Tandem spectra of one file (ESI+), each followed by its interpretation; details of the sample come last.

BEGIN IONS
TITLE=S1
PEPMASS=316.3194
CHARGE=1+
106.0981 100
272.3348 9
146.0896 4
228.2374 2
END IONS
Best ion formula, uncertain: C19H42NO2+. A better scan would help confirm this. Much of the strong signal is not assigned to this ion. RT 11.3 min.

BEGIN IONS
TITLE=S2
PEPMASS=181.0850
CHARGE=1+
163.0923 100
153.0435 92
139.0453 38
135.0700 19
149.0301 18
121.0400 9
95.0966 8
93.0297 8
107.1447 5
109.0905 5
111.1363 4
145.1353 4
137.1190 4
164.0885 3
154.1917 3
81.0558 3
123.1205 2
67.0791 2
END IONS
Best ion formula, uncertain: C10H13O3+. A better scan would help confirm this. Much of the strong signal is not assigned to this ion. RT 11.3 min.

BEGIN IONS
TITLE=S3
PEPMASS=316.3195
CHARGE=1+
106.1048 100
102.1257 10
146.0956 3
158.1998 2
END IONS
Best ion formula, uncertain: C19H42NO2+. A better scan would help confirm this. Much of the strong signal is not assigned to this ion. RT 11.3 min.

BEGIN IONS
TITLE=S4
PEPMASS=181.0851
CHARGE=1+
163.0744 100 C10H11O2+
153.0554 81 C8H9O3+
139.0143 35
135.0610 19
149.0296 17
121.0734 10
95.1290 8
107.0904 8
93.0982 7
109.1254 5
79.0501 4
123.1458 3
145.1124 3
113.0724 2
164.1056 2
119.0853 2
END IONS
Best ion formula, uncertain: C10H13O3+. A better scan would help confirm this. (p = 0.77). RT 11.3 min.

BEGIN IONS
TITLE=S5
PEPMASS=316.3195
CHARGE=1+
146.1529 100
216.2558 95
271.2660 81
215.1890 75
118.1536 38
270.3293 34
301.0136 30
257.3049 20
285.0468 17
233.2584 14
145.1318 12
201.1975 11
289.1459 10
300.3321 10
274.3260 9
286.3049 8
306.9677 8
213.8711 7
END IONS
Best ion formula, uncertain: C19H42NO2+. A better scan would help confirm this. Much of the strong signal is not assigned to this ion. RT 11.3 min.

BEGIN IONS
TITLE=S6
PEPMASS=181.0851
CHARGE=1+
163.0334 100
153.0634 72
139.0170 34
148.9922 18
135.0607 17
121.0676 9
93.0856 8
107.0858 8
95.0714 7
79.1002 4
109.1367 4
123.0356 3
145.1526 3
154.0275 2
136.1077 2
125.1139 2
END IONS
Best ion formula, uncertain: C10H13O3+. A better scan would help confirm this. Much of the strong signal is not assigned to this ion. RT 11.3 min.

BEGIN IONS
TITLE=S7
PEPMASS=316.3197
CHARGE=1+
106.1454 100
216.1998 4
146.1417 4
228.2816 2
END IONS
Best ion formula, uncertain: C19H42NO2+. A better scan would help confirm this. Much of the strong signal is not assigned to this ion. RT 11.3 min.

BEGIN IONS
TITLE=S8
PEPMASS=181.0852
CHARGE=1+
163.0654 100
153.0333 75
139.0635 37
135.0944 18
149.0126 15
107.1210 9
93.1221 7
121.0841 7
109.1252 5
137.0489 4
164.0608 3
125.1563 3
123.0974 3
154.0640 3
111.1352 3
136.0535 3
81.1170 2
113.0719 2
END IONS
Best ion formula, uncertain: C10H13O3+. A better scan would help confirm this. Much of the strong signal is not assigned to this ion. RT 11.3 min.

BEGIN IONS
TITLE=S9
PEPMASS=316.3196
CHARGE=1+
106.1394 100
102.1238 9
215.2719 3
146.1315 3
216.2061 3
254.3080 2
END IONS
Best ion formula, uncertain: C19H42NO2+. A better scan would help confirm this. Much of the strong signal is not assigned to this ion. RT 11.3 min.

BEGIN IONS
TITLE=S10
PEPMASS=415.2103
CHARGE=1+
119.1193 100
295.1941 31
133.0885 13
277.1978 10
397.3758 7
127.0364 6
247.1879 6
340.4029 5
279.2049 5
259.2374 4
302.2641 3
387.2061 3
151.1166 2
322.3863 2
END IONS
Best ion formula, uncertain: C22H32NaO6+. A better scan would help confirm this. Much of the strong signal is not assigned to this ion. RT 11.4 min.

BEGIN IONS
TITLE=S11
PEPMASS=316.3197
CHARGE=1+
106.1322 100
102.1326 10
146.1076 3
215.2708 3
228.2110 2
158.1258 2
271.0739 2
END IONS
Best ion formula, uncertain: C19H42NO2+. A better scan would help confirm this. Much of the strong signal is not assigned to this ion. RT 11.4 min.

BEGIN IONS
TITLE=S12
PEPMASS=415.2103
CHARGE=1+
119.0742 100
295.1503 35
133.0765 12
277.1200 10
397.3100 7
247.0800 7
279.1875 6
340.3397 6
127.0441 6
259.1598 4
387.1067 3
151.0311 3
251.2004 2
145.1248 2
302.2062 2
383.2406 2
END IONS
Best ion formula, uncertain: C22H32NaO6+. A better scan would help confirm this. Much of the strong signal is not assigned to this ion. RT 11.4 min.

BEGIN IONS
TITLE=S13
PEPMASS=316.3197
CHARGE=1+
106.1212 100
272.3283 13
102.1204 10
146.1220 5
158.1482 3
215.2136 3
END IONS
Best ion formula, uncertain: C19H42NO2+. A better scan would help confirm this. Much of the strong signal is not assigned to this ion. RT 11.4 min.

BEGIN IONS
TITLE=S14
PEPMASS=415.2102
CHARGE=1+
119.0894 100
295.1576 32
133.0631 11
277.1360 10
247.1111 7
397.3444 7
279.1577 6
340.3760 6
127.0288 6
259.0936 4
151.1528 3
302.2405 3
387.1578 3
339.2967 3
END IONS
Best ion formula, uncertain: C24H31O6+. A better scan would help confirm this. Much of the strong signal is not assigned to this ion. RT 11.4 min.

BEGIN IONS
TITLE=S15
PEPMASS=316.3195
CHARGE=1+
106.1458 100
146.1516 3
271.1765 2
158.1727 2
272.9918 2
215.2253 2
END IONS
Best ion formula, uncertain: C19H42NO2+. A better scan would help confirm this. Much of the strong signal is not assigned to this ion. RT 11.4 min.

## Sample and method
MS platform: LTQ Orbitrap Velos (Thermo Scientific)
Preparation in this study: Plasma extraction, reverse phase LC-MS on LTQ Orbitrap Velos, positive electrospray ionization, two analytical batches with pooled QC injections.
Run type: pooled QC
Title: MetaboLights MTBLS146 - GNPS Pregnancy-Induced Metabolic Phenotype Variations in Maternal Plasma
Tags: Homo sapiens
Accession: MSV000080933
